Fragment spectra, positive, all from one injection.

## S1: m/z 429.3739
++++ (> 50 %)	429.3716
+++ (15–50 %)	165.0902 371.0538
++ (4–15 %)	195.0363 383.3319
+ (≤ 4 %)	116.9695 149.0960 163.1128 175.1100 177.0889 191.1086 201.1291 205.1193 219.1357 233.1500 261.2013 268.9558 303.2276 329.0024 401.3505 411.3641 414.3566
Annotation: Mass differences fit H2O to 411.3641, C2H6O to 383.3319. By mass alone: 163.1128 C11H15O+. Retention time: 519 s.

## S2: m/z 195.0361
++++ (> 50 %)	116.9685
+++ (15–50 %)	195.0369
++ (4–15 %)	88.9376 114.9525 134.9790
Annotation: Likely inorganic or metal-containing ion. Retention time: 529 s.

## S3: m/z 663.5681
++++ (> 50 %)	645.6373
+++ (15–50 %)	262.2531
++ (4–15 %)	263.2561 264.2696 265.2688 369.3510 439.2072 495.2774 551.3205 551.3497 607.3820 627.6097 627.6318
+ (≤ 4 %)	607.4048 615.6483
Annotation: Best ion formula, uncertain: C45H75O3+. This spectrum alone may not be enough to confirm it. Some main peaks are unassigned, so the spectrum may be mixed. Retention time: 530 s.

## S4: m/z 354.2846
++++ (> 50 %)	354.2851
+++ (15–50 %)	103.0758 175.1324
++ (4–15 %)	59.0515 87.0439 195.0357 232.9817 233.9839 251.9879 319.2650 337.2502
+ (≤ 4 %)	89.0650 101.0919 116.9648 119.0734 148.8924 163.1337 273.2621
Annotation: By mass alone: 163.1337 C8H19O3+, 103.0758 C5H11O2+, 87.0439 C4H7O2+. Retention time: 532 s.

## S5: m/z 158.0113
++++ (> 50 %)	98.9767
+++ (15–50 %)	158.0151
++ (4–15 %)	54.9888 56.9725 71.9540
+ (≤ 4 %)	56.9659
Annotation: Likely inorganic or metal-containing ion. Retention time: 537 s.

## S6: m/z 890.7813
++++ (> 50 %)	591.4969 [C37H67O5+]
+++ (15–50 %)	577.5187 [C37H69O4+] 603.5323 617.5121 [C39H69O5+] 873.7482
++ (4–15 %)	545.4545 [C35H61O4+] 571.4675 575.5018 [C37H67O4+] 589.4781 593.5101
Annotation: Best ion formula, uncertain: C55H104NO7+. Retention time: 579 s.

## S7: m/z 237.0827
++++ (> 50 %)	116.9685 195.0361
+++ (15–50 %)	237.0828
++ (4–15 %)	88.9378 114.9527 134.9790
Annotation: Reads as calcium adduct ion (CaC8H21O3S+). Retention time: 678 s.

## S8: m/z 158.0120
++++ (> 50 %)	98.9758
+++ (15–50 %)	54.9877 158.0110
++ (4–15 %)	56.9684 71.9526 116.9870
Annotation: Likely inorganic or metal-containing ion. Retention time: 680 s.

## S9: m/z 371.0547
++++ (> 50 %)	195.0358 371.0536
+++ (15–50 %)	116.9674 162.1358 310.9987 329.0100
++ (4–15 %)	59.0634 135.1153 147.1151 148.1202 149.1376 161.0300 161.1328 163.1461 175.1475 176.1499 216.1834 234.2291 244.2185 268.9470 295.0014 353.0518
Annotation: Likely metal adduct ion. A better scan would help confirm this. Retention time: 680 s.

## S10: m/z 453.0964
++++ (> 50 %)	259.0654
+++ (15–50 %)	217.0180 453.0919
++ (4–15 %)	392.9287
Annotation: Formula candidates: C19H21N2O9S+ (score 0.26, explains 73%). Retention time: 681 s.

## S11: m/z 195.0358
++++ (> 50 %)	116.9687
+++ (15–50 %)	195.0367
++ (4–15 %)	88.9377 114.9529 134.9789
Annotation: Likely inorganic or metal-containing ion. Retention time: 690 s.

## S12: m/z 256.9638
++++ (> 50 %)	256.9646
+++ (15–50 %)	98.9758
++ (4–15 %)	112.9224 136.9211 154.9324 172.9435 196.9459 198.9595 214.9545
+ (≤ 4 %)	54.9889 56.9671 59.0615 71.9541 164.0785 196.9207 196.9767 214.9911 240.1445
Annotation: Likely inorganic or metal-containing ion. Retention time: 1078 s.

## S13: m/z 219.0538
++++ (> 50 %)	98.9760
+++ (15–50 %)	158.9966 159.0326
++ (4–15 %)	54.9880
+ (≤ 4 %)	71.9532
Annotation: Likely metal adduct ion. Retention time: 1081 s.

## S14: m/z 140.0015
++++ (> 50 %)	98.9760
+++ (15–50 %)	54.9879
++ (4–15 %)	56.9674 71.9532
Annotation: Likely inorganic or metal-containing ion. Retention time: 1088 s.

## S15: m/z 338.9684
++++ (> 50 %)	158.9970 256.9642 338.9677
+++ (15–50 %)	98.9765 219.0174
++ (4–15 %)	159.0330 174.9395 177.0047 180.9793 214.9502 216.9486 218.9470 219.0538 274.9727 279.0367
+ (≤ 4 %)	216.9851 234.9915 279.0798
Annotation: Likely inorganic or metal-containing ion. Retention time: 1093 s.

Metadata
Sample origin: Homo sapiens
Study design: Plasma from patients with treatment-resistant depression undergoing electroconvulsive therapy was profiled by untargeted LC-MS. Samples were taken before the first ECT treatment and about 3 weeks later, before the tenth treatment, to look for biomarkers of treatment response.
Material: blood plasma
Time: about 3 weeks, before tenth ECT
Treatment: electroconvulsive therapy
Method: QTOF positive mode
Clinical group: treatment-resistant depression
Data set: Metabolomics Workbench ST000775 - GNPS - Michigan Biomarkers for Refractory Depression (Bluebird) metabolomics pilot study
